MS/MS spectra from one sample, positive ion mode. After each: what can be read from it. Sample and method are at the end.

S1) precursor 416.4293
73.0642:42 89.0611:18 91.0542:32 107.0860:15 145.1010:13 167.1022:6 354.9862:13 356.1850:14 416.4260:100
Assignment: Low-mass fragments fit 145.1010 C11H13+, 107.0860 C8H11+, 91.0542 C7H7+. Formula: undetermined. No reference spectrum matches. Observed at 736 s.

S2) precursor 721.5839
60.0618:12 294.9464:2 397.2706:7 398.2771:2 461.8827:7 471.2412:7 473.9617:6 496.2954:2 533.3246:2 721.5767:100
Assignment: Ion formula probably C42H82NaO5S+. This ion alone may not settle the call. Observed at 770 s.

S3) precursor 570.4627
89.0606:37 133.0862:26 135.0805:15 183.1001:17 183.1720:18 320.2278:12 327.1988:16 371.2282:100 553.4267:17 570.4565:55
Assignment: C29H64NO9+; most likely C29H60O9 as [M+NH4]+. No structure assigned. Confidence 0.89. Observed at 792 s.
Chance of each structure for C29H60O9 [M+NH4]+: 23% CCCCCCCCCCCC(C)OCCOCCOCCOCCOCCOCCOCCOCCO; 6% CCCCCCCCCCCCCOCCOCCOCCOCCOCCOCCOCCOCCO; 3% CCCCCCC(CCCCCC)OCCOCCOCCOCCOCCOCCOCCOCCO (in silico); 68% none of these
Annotated peaks: 89.0606 = C4H9O2+; 133.0862 = C6H13O3+; 135.0805 = C9H11O+; 183.1001 = C10H15O3+; 327.1988 = C14H31O8+; 371.2282 = C16H35O9+; 553.4267 = C29H61O9+ loss of NH3; 570.4565 = C29H64NO9+ precursor

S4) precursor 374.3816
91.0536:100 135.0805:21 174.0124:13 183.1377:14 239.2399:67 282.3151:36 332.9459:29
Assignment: The ion is C26H48N+. Observed at 809 s.

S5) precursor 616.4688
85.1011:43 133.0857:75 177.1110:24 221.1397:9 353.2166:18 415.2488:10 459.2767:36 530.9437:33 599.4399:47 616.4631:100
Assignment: C30H66NO11+; most likely C30H62O11 as [M+NH4]+. No structure assigned. Confidence 0.74. Observed at 810 s.
Chance of each structure for C30H62O11 [M+NH4]+: 37% CCCCCCCCCCOCCOCCOCCOCCOCCOCCOCCOCCOCCOCCO; 6% CCCCCCC(CCC)OCCOCCOCCOCCOCCOCCOCCOCCOCCOCCO; 5% CCCCCCCCCCC(O)COCCOCCOCCOCCOCCOCCOCCOCCOCCO; 52% none of these
Annotated peaks: 85.1011 = C6H13+; 133.0857 = C6H13O3+; 177.1110 = C8H17O4+; 221.1397 = C13H19NO2+•; 459.2767 = C20H43O11+; 599.4399 = C30H63O11+ loss of NH3; 616.4631 = C30H66NO11+ precursor

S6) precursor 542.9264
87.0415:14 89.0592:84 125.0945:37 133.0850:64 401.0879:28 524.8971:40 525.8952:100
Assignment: Neutral losses: NH3 to 525.8952. Low-mass fragments fit 89.0592 C4H9O2+. Formula: undetermined. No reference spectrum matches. Observed at 814 s.

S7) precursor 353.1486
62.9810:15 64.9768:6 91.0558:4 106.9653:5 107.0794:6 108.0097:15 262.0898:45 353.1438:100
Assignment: [M]+ of C25H22P; best candidate, uncertain: Benzyltriphenylphosphonium, c1ccc(C[P+](c2ccccc2)(c2ccccc2)c2ccccc2)cc1. Observed at 816 s.

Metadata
MS platform: 6560 Q-TOF LC/MS
Study design: Untargeted LC-HRMS lipidomics platform applied to zebrafish liver tissue.
Run type: pooled QC
Title: Lipidomics of zebrafish liver tissues
